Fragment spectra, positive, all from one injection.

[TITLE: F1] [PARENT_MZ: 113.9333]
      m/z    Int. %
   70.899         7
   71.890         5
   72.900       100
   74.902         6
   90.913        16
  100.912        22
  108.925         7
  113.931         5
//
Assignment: Reads as inorganic or metal-containing ion. RT 12.5 min.

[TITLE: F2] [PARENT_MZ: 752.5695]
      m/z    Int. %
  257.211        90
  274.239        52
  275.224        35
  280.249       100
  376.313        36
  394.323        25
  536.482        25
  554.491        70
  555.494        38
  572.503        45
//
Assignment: No confident formula. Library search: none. RT 9.3 min.

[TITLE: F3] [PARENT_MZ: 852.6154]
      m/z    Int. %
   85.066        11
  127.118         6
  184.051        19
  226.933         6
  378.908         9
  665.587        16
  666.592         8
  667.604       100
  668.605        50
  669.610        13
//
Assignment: Tentative composition C48H87NO9P+. RT 12.2 min.
Fragment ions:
184.051 = C12H8O2+•
667.604 = C45H79O3+

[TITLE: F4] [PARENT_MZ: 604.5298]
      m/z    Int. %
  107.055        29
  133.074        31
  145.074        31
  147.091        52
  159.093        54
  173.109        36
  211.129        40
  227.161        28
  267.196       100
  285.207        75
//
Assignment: No confident formula. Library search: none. RT 10.1 min.

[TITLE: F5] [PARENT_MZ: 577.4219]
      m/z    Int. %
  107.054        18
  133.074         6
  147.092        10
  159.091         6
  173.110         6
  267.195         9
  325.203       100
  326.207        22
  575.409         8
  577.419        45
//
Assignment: Fragments with one fitting formula: 159.091 C10H11N2+, 147.092 C9H11N2+. No confident formula. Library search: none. RT 9.2 min.

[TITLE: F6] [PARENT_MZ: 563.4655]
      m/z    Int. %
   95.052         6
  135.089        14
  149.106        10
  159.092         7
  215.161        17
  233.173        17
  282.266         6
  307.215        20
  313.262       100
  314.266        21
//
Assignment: Fragments with one fitting formula: 159.092 C10H11N2+. Ranked ion formulas (unconfirmed): C30H63N2O7+ (47% of fragment height). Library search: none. RT 8.9 min.

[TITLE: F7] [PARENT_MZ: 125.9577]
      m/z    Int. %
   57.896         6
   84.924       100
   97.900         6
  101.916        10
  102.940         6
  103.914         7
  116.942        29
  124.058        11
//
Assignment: Reads as inorganic or metal-containing ion. RT 12.3 min.

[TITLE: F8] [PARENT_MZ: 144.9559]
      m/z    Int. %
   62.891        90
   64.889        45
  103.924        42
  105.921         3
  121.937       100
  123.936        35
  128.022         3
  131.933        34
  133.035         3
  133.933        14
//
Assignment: Reads as inorganic or metal-containing ion. RT 12.2 min.

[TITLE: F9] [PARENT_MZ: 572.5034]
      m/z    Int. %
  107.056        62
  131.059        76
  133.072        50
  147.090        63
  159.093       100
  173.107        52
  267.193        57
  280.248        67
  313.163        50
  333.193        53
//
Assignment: Fragments with one fitting formula: 173.107 C11H13N2+. No confident formula. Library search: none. RT 10.1 min.

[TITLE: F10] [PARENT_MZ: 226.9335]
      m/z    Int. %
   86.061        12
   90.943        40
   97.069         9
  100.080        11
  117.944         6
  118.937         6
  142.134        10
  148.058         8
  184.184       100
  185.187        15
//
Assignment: Reads as inorganic or metal-containing ion. This scan alone may not settle the call. RT 12.2 min.

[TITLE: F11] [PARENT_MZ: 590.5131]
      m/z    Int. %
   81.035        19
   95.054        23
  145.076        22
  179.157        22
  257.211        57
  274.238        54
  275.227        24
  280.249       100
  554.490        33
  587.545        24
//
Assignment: Mass differences fit 2 H2O to 554.490. Fragments with one fitting formula: 145.076 C9H9N2+. No confident formula. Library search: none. RT 10.0 min.

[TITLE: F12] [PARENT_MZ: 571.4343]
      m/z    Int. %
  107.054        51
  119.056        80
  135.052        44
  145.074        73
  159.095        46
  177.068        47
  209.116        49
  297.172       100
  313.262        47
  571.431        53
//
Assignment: No confident formula. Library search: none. RT 9.7 min.

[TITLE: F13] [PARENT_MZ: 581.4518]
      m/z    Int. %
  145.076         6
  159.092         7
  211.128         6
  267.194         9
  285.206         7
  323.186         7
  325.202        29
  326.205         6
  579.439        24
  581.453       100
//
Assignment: Fragments with one fitting formula: 145.076 C9H9N2+. No confident formula. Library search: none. RT 9.9 min.

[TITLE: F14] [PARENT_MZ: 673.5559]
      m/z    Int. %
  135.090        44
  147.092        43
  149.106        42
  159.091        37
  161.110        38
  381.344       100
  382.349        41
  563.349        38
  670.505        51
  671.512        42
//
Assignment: Fragments with one fitting formula: 159.091 C10H11N2+, 147.092 C9H11N2+. No confident formula. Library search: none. RT 10.4 min.

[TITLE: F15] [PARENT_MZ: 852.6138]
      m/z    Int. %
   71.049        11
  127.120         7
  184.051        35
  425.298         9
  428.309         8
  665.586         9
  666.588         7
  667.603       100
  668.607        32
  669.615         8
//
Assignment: Tentative composition C48H87NO9P+. RT 9.8 min.
Fragment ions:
71.049 = C4H7O+
184.051 = C12H8O2+•
667.603 = C45H79O3+

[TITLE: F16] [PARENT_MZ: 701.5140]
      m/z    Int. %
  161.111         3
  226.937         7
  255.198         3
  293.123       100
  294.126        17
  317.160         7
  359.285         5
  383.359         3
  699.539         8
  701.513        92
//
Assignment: Ranked ion formulas (unconfirmed): C38H73N2O7S+ (73% of fragment height). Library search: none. RT 12.0 min.

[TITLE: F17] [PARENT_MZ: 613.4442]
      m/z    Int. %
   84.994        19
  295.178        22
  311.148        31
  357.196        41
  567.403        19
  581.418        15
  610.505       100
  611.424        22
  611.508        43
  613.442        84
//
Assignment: Mass differences fit CH4O to 581.418. No confident formula. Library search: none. RT 8.9 min.

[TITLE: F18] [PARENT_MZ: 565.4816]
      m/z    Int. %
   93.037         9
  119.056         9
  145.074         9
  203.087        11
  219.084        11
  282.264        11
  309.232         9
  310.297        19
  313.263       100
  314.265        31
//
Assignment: No confident formula. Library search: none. RT 9.3 min.

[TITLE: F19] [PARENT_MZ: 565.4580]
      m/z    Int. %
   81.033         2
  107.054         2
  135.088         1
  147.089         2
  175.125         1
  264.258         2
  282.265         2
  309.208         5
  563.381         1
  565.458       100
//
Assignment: Fragments with one fitting formula: 81.033 C5H5O+. No confident formula. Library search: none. RT 11.3 min.

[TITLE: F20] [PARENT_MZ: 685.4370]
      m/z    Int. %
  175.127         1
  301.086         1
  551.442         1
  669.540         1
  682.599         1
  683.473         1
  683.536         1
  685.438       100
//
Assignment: Tentative composition C42H63NaO4P+. Another ion of the same compound would help confirm this. RT 11.0 min.

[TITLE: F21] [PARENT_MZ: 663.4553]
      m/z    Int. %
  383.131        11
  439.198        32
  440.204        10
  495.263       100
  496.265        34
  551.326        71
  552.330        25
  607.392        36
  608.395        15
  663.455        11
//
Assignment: Ion formula C42H64O4P+; adduct and structure open. This scan alone may not settle the call. RT 11.0 min.

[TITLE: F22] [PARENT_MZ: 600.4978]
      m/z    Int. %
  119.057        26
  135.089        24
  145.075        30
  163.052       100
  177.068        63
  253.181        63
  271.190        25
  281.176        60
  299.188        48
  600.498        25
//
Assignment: No confident formula. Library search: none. RT 10.5 min.

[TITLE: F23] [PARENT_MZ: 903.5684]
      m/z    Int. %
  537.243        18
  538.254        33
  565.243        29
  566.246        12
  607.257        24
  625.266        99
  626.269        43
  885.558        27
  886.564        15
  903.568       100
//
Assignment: [M+H]+ of C55H74N4O7; a weak lead is C=Cc1c(C)c2cc3nc(c4c5nc(cc6[nH]c(cc1[nH]2)c(C)c6CC)C(C)=C5C(=O)OC4(O)C(=O)OC)C(CCC(=O)OCC=C(C)CCCC(C)CCCC(C)CCCC(C)C)C3C or something close to it. This scan alone may not settle the call. RT 10.6 min.
Candidates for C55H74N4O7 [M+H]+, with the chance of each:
C=Cc1c(C)c2cc3nc(c4c5nc(cc6[nH]c(cc1[nH]2)c(C)c6CC)C(C)=C5C(=O)OC4(O)C(=O)OC)C(CCC(=O)OCC=C(C)CCCC(C)CCCC(C)CCCC(C)C)C3C, p=0.57
other, p=0.43
Fragment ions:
538.254 = C29H36N3O7+
565.243 = C33H33N4O5+
625.266 = C35H37N4O7+
903.568 = C55H75N4O7+ (precursor)

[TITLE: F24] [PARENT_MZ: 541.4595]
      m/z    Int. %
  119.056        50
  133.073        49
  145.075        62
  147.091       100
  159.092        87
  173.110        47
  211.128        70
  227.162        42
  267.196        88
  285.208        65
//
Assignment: Fragments with one fitting formula: 159.092 C10H11N2+. No confident formula. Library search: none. RT 10.1 min.

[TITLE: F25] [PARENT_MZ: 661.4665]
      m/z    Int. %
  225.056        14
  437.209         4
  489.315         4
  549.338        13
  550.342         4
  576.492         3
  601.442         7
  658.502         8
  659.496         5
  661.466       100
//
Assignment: Tentative composition C37H66NaO8+. RT 10.2 min.

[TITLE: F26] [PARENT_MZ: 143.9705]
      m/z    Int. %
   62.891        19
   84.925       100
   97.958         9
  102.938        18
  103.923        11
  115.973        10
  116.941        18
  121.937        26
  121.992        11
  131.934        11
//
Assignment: Reads as inorganic or metal-containing ion. RT 12.4 min.

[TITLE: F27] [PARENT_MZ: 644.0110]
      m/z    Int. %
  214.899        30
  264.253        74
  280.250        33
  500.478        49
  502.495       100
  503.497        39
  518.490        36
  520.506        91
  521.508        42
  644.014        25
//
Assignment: Reads as inorganic or metal-containing ion. This scan alone may not settle the call. RT 12.3 min.

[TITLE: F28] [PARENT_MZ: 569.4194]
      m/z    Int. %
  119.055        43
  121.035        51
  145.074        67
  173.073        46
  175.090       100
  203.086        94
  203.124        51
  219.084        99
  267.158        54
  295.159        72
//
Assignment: No confident formula. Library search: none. RT 9.3 min.

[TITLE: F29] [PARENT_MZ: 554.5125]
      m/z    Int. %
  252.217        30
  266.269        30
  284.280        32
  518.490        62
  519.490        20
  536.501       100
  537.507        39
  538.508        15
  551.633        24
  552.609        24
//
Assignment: Mass differences fit H2O to 536.501, 2 H2O to 518.490. No confident formula. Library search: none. RT 10.2 min.

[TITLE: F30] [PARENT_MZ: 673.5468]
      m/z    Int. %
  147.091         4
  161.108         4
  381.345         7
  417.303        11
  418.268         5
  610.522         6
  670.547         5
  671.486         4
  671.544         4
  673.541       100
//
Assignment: Fragments with one fitting formula: 147.091 C9H11N2+. No confident formula. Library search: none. RT 10.5 min.

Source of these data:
Source: Sarcophyton glaucum
Instrument: maXis
Study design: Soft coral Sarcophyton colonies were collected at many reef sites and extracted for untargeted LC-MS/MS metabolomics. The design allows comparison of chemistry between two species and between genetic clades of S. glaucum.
Genotype: clade D
Extract: dichloromethane-methanol (1:1)
Method: C18 reverse phase, ESI positive, maXis
Latitude and longitude as deposited: 7.31 N, 134.23 E
Material: soft coral tissue, dried
Data set: Sarcophyton coral samples from Palau
